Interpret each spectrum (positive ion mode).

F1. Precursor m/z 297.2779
strong (>30%): 93.0693 [C7H9+] 95.0848 [C7H11+] 97.0999 107.0853 [C8H11+ loss of C11H26O2] 109.1009 [C8H13+ loss of C11H24O2] 121.1007 [C9H13+ loss of C10H24O2] 135.1157 [C10H15+ loss of C9H22O2] 149.1319 [C11H17+ loss of C8H20O2] 247.2414 [C18H31+ loss of CH6O2] 265.2521 [C18H33O+ loss of CH4O]
ID: Ion C19H37O2+, likely [M+H]+ of C19H36O2; structure open. Confidence 0.80. Eluted at 11.1 min.

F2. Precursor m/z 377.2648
strong (>30%): 377.2651 [precursor]
medium (5-30%): 95.0499 113.0590 [C6H9O2+] 125.0226 [C6H5O3+] 295.2644
weak (<5%): 91.0533 [C7H7+] 107.0864 109.1010 [C8H13+] 149.1330 [C11H17+] 296.2650
ID: Ion C21H38NaO4+, likely [M+Na]+ of C21H38O4; structure open. This scan alone may not settle the call. Confidence 0.85. Eluted at 11.2 min.

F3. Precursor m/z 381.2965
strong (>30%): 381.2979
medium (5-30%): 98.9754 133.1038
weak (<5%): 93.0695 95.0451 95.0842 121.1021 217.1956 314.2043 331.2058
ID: Ion formula C21H42NaO4+; adduct and structure open. This ion alone may not settle the call. Eluted at 11.5 min.

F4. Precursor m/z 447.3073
strong (>30%): 151.0746 [C9H11O2+] 447.3073 [precursor]
medium (5-30%): 149.0947 [C10H13O+] 150.0665 [C9H10O2+•] 152.0798 165.0905 [C10H13O2+] 191.1058 [C12H15O2+] 205.1227 [C13H17O2+] 387.2867 [C23H40NaO3+ loss of C2H4O2] 400.3351
ID: Ion formula probably C25H44NaO5+. This ion alone may not settle the call. Confidence 0.65. Eluted at 11.9 min.

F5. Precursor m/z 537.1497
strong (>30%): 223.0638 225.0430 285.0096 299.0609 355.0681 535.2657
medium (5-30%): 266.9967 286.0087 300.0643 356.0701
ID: Likely siloxane background ion. Confidence 0.95. Eluted at 12.2 min.

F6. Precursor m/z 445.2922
strong (>30%): 165.0906 [C10H13O2+] 445.2894 [precursor]
medium (5-30%): 119.0857 [C9H11+] 137.0963 [C9H13O+] 145.1021 147.1153 149.0980 166.0936 189.1629 [C14H21+] 385.2722 [C25H37O3+ loss of H5NaO2]
ID: Ion formula probably C25H42NaO5+. This scan alone may not settle the call. Confidence 0.70. Eluted at 12.5 min.

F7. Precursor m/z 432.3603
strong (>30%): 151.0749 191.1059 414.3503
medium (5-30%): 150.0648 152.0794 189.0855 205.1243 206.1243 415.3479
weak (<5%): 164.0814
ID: Mass differences fit H2O to 414.3503. Candidate ion formulas, none certain: C24H51NO3P+ 0.12. Eluted at 12.5 min.

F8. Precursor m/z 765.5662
strong (>30%): 355.2621 [C24H35O2+] 357.2766 [C24H37O2+]
medium (5-30%): 184.0736 309.2574 [C23H33+] 310.2592 337.2510 [C24H33O+] 356.2650 358.2848 [C24H38O2+•] 729.5480 730.5559
ID: Ion formula probably C48H77O7+. Confidence 0.51. Eluted at 13.1 min.
Ranked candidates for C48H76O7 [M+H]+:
- CC(CCC(=O)OC1CCC2(C)C(CCC3C2CC(O)C2(C)C(C(C)CCC(=O)O)CCC32)C1)C1CCC2C3CCC4CC(O)CCC4(C)C3CC(=O)C12C, p=0.16
- not listed, p=0.84

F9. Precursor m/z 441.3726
strong (>30%): 441.3727 [precursor]
medium (5-30%): 149.0944 177.1617 189.1631 [C14H21+] 233.1907 235.1681 [C15H23O2+] 287.2372 [C20H31O+ loss of C10H18O]
weak (<5%): 95.0846 [C7H11+] 107.0848 [C8H11+] 135.1173 [C10H15+]
ID: [M+H]+ of C30H48O2, probably 11-oxo-alpha-amyrin, CC1CCC2(C)CCC3(C)C(=CC(=O)C4C5(C)CCC(O)C(C)(C)C5CCC43C)C2C1C. Likely class: Prenol lipids. Confidence 0.70. Eluted at 13.3 min.
Ranked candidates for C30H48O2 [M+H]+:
- 11-oxo-alpha-amyrin, CC1CCC2(C)CCC3(C)C(=CC(=O)C4C5(C)CCC(O)C(C)(C)C5CCC43C)C2C1C, p=0.70
- 11-oxo-beta-amyrin, CC1(C)CCC2(C)CCC3(C)C(=CC(=O)C4C5(C)CCC(O)C(C)(C)C5CCC43C)C2C1, p=0.16
- not listed, p=0.14

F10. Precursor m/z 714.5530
strong (>30%): 262.2528 [C18H32N+] 263.2549
medium (5-30%): 194.9996 233.2337 245.2292 250.2530 [C17H32N+] 264.2629 272.2616 280.2631 [C18H34NO+] 516.4805
ID: Tentatively the lipid HexCer 34:2;O3 (C40H75NO9, [M+H]+). This scan alone may not settle the call. Confidence 0.88. Eluted at 13.4 min.

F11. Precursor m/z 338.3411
strong (>30%): 95.0848 [C7H11+] 97.0650 [C6H9O+] 97.0992 100.0742 107.0849 [C8H11+] 111.0805 [C7H11O+] 114.0912 [C6H12NO+] 121.1002 [C9H13+] 135.1176 338.3411 [precursor]
ID: Ion C22H44NO+, likely [M+H]+ of C22H43NO; structure open. Likely class: Fatty Acyls. Confidence 0.97. Eluted at 13.9 min.

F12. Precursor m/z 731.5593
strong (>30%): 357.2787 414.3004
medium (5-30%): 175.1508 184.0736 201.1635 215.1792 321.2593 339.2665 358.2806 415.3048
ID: Unassigned. Eluted at 14.1 min.

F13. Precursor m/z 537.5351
strong (>30%): 282.2786 [C18H36NO+]
medium (5-30%): 256.2634 [C16H34NO+] 281.2951 [C18H37N2+] 283.2765 299.3049 [C18H39N2O+] 311.2799
weak (<5%): 282.1798 284.2920 300.3070 398.3523
ID: [M+H]+ of C34H68N2O2; a weak lead is N-[2-(hexadecanoylamino)ethyl]hexadecanamide, CCCCCCCCCCCCCCCC(=O)NCCNC(=O)CCCCCCCCCCCCCCC or something close to it. Likely class: Fatty Acyls. Confidence 0.50. Eluted at 14.4 min.
Ranked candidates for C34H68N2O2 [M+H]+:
- N-[2-(hexadecanoylamino)ethyl]hexadecanamide, CCCCCCCCCCCCCCCC(=O)NCCNC(=O)CCCCCCCCCCCCCCC, p=0.39
- not listed, p=0.61

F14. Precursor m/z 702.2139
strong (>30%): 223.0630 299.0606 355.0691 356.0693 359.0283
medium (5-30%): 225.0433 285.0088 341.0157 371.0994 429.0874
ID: Likely siloxane background ion. Confidence 0.95. Eluted at 14.7 min.

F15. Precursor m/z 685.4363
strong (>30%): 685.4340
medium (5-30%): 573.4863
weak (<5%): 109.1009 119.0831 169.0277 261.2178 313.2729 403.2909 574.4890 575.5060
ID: Ion formula probably C42H63NaO4P+. This ion alone may not settle the call. Eluted at 15.2 min.

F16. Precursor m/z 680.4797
strong (>30%): 439.1979 495.2629 [C30H40O4P+ loss of C12H27N] 551.3256 [C34H48O4P+ loss of C8H19N] 607.3851
medium (5-30%): 496.2670 552.3281 608.3953 [C38H57O4P+•] 663.4528 [C42H64O4P+ loss of NH3] 664.4452 [C41H63NO4P+ loss of CH4] 678.5252
ID: [M+NH4]+ of C42H63O4P, probably Tris(2,4-di-tert-butylphenyl)phosphate, CC(C)(C)c1ccc(OP(=O)(Oc2ccc(C(C)(C)C)cc2C(C)(C)C)Oc2ccc(C(C)(C)C)cc2C(C)(C)C)c(C(C)(C)C)c1. Confidence 0.83. Eluted at 15.2 min.
Ranked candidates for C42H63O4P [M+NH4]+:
- Tris(2,4-di-tert-butylphenyl)phosphate, CC(C)(C)c1ccc(OP(=O)(Oc2ccc(C(C)(C)C)cc2C(C)(C)C)Oc2ccc(C(C)(C)C)cc2C(C)(C)C)c(C(C)(C)C)c1, p=0.83
- not listed, p=0.17

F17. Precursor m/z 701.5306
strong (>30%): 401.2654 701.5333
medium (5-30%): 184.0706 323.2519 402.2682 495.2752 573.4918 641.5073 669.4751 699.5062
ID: Mass differences fit C2H4O2 to 641.5073. Eluted at 15.3 min.

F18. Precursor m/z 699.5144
strong (>30%): 321.2393 [C18H34NaO3+] 401.2667 699.5163 [precursor]
medium (5-30%): 313.2059 322.2454 402.2716 415.2436 [C23H36NaO5+] 416.2497 671.3815 697.5040
ID: Ion formula probably C41H72NaO7+. This scan alone may not settle the call. Confidence 0.77. Eluted at 15.5 min.

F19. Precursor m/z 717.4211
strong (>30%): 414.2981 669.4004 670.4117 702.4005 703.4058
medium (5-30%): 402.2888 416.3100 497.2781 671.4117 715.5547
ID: No annotation. Eluted at 15.6 min.

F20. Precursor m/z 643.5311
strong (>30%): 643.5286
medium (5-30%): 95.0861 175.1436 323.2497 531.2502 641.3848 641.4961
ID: Ion formula probably C41H71O5+. This scan alone may not settle the call. Eluted at 15.8 min.

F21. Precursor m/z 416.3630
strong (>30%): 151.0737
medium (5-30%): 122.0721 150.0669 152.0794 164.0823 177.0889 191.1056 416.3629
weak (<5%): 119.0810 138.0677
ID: Candidate ion formulas, none certain: C26H46N3O+ 0.12. Eluted at 15.8 min.

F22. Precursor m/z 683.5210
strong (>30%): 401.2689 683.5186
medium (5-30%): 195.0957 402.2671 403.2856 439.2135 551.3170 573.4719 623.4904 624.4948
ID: Ion formula probably C41H72NaO6+. This scan alone may not settle the call. Eluted at 16.9 min.

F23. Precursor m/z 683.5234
strong (>30%): 401.2657 403.2802 [C23H40NaO4+] 683.5226 [precursor]
medium (5-30%): 402.2687 404.2848 495.2557 496.2693 573.4858 608.3923 623.4877
ID: Ion C41H72NaO6+, likely [M+Na]+ of C41H72O6; structure open. This scan alone may not settle the call. Confidence 0.75. Eluted at 16.9 min.

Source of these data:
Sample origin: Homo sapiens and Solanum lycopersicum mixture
Mass spectrometer: maXis
This injection: serum percent: 25; extract: 70/30 methanol/water, SPE Oasis HLB; material: mixture of human serum (NIST SRM 1950), human fecal extracts and tomato seedling extract
Project: Gradient benchmark dataset for ordination methods (q-TOF data only)
Repository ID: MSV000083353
